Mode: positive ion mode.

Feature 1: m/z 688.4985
tall, above 20% of base peak: 189.113 [C9H17O4+] 227.128 [C12H19O4+] 397.222 415.232 [C21H35O8+] 483.365 [C28H51O6+]
medium, 5-20%: 93.071 97.102 [C7H13+] 107.085 [C8H11+] 125.097 [C8H13O+] 171.102 [C9H15O3+] 190.116 228.131 239.232 245.139 [C12H21O5+] 313.276 398.225 484.373 485.375 505.349 653.461 [C37H65O9+ loss of H2O + NH3] 654.464 655.467 685.434 686.438
short, below 5%: 95.086 [C7H11+] 153.094 154.093 161.136 167.106 [C10H15O2+] 203.128 [C10H19O4+] 333.169 [C19H25O5+] 337.207 379.213 389.226 399.234 416.232
Annotation: Tentative composition C37H70NO10+. Retention time: 8.1 min.

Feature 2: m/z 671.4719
tall, above 20% of base peak: 189.112 [C9H17O4+] 227.128 [C12H19O4+] 397.224 [C21H33O7+] 415.231 [C21H35O8+] 483.368 [C28H51O6+]
medium, 5-20%: 97.103 125.099 126.102 153.091 [C9H13O2+] 165.162 171.103 190.117 213.115 228.132 245.137 [C12H21O5+] 275.196 313.274 [C19H37O3+] 398.222 416.231 419.244 465.358 [C28H49O5+] 484.371 653.455 654.471 [C37H66O9+•] 669.440 669.499 669.929
short, below 5%: 81.069 [C6H9+] 107.087 109.102 191.106 211.097 [C11H15O4+] 212.102 249.114 621.493 668.429
Annotation: Tentative composition C37H67O10+. Retention time: 8.2 min.

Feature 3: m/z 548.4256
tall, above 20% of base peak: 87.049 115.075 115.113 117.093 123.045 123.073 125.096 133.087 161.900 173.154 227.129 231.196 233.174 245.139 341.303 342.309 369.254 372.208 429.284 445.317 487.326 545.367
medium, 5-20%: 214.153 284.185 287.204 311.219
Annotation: Small ions: 133.087 C6H13O3+, 123.045 C7H7O2+. Possible markers: 133.087 (polyethylene glycol unit). No confident formula. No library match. Retention time: 8.2 min.

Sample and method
Organism: Homo sapiens
Mass spectrometer: maXis
Preparation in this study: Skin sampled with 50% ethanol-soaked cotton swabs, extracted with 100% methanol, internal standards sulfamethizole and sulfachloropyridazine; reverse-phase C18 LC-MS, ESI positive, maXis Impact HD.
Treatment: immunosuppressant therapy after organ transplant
Clinical group: transplant recipients, chronic illness
Extract: methanol 100%
Method: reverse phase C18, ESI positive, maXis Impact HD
Material: face skin swab
Time: clinic visit
Side: Right
Project: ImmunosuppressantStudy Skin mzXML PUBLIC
